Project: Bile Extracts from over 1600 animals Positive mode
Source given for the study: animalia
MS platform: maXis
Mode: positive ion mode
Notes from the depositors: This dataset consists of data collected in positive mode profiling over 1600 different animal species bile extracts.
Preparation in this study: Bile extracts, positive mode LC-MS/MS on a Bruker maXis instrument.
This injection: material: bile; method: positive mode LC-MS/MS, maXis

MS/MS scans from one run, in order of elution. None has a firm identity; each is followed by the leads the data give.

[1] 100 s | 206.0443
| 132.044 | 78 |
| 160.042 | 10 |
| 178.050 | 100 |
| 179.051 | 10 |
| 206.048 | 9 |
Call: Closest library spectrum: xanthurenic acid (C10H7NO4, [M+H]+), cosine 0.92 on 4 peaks; too weak to name it. Ranked ion formulas (unconfirmed): C10H8NO4+ (score 0.95, explains 49%). The first would be C10H7NO4 as [M+H]+. If C10H8NO4+: assigned ions: 178.050 C9H8NO3+, 132.044 C8H6NO+. Mass differences fit CO to 178.050, C2H2O3 to 132.044.

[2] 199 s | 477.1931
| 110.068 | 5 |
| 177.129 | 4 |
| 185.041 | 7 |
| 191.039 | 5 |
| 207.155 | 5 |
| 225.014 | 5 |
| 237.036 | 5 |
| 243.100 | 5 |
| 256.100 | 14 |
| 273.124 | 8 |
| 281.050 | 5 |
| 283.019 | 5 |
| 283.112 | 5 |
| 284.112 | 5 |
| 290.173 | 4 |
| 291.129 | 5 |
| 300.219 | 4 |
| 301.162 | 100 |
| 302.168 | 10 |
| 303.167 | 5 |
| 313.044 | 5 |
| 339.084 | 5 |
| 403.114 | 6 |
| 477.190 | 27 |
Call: Ion formula probably C17H37N2O9S2+. Another ion of the same compound would help confirm this. Estimated probability 0.50.
Assigned peaks: 177.129 = C9H21OS+; 191.039 = C7H11O4S+; 284.112 = C14H22NOS2+; 300.219 = C16H30NO4+; 477.190 = precursor

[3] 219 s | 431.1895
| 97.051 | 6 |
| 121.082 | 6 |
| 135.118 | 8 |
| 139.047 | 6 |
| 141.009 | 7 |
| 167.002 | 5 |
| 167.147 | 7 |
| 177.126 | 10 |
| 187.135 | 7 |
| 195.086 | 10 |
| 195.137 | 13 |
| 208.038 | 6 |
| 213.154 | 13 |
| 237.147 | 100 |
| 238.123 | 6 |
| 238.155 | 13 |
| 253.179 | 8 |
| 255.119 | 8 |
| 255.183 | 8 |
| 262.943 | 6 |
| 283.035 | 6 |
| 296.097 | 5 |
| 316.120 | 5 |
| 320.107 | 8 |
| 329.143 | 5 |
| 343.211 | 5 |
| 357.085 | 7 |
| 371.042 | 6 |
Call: Ion formula probably C24H28N2NaO4+. Another ion of the same compound would help confirm this. Estimated probability 0.61.
Assigned peaks: 139.047 = C4H8N2NaO2+; 238.123 = C16H16NO+; 238.155 = C15H21NNa+; 343.211 = C22H28N2Na+ (loss of C2O4)

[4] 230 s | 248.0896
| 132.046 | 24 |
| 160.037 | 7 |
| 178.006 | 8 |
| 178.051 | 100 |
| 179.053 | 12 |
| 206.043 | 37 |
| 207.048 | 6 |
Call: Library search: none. Ranked ion formulas (unconfirmed): C13H14NO4+ (score 0.56, explains 41%). The first would be C13H13NO4 as [M+H]+. If C13H14NO4+: assigned ions: 206.043 C10H8NO4+, 178.051 C9H8NO3+. Mass differences fit C3H6 to 206.043.

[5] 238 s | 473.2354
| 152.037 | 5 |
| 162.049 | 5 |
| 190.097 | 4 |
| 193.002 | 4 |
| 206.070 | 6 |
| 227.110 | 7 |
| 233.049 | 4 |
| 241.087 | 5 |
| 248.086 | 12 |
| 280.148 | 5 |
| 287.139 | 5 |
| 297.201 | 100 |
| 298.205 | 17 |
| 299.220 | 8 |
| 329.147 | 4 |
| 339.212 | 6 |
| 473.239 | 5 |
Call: Ion formula probably C25H38NaO5S+. Another ion of the same compound would help confirm this. Estimated probability 0.79.
Assigned peaks: 227.110 = C12H19O2S+; 233.049 = C9H13O5S+; 297.201 = C15H30NaO4+

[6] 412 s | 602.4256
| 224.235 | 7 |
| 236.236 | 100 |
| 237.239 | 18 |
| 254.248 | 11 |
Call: Ion formula probably C36H62KNNaO2+. Another ion of the same compound would help confirm this. Estimated probability 0.81.
Assigned peaks: 224.235 = C15H30N+; 254.248 = C16H32NO+

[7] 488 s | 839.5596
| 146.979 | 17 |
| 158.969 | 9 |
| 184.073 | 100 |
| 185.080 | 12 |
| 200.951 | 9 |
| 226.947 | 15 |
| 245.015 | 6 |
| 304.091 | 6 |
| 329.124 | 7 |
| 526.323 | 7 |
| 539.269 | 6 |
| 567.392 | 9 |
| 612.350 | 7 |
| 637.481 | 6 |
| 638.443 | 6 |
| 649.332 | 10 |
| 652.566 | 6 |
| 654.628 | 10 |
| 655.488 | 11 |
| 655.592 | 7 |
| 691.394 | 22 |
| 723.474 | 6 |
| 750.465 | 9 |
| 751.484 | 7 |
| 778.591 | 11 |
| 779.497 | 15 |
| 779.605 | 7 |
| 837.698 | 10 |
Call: Probably PC 38:6;O2, C46H80NO10P, as [M+H]+. What was isolated is the M+1 isotope of that ion. Estimated probability 0.70.

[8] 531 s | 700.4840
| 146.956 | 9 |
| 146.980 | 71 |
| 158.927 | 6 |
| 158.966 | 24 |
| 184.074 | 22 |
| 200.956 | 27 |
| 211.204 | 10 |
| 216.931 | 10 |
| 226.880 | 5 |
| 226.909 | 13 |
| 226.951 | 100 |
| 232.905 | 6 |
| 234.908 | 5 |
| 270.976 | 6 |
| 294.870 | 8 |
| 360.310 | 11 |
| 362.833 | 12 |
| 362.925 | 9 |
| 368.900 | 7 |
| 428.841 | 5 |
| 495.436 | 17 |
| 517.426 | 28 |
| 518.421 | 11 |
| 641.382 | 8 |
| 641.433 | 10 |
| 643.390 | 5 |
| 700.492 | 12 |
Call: Ion formula probably C36H72NNaO8P+. Likely class: Glycerophospholipids. Estimated probability 0.66.
Assigned peaks: 146.980 = C2H5NaO4P+; 211.204 = C14H27O+; 360.310 = C20H42NO4+; 700.492 = precursor

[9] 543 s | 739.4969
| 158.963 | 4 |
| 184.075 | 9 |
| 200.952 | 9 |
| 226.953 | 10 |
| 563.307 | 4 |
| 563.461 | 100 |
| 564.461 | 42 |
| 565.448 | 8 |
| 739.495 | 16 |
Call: Ion formula probably C39H72NaO11+. Another ion of the same compound would help confirm this. Estimated probability 0.52.
Assigned peaks: 200.952 = C2HO11+; 563.461 = C33H64NaO5+; 739.495 = precursor

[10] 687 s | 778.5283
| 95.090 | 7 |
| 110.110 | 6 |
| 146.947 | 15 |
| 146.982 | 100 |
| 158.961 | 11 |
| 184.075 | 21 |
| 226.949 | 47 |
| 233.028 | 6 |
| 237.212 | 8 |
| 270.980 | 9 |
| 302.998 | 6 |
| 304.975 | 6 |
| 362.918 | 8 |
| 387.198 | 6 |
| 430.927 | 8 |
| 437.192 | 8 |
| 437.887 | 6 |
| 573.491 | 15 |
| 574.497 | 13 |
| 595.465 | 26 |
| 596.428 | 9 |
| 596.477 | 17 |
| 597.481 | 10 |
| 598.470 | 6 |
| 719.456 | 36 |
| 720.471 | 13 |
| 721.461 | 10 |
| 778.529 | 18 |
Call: Likely formula C42H78NO8P ([M+Na]+, ion C42H78NNaO8P+). Likely class: Glycerophospholipids. This scan alone may not settle the call. Estimated probability 0.71.
Assigned peaks: 146.947 = C3O5P+; 146.982 = C2H5NaO4P+; 573.491 = C37H65O4+; 719.456 = C39H69NaO8P+ (loss of C3H9N); 778.529 = precursor
